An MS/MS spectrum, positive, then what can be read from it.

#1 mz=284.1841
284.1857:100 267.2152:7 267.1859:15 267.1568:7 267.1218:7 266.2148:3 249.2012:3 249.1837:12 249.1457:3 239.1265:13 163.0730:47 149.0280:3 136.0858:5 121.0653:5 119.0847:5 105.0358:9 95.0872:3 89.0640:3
Losses from the precursor: NH3 to 267.1568, C2H7N to 239.1265. Low-mass fragments fit 136.0858 C7H10N3+, 119.0847 C9H11+. No confident formula. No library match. Eluted at 34 s.

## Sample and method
Species: Mus musculus
Sample: time: 16 weeks of age; treatment: control diet; strain: C57BL/6; material: sciatic nerve
Data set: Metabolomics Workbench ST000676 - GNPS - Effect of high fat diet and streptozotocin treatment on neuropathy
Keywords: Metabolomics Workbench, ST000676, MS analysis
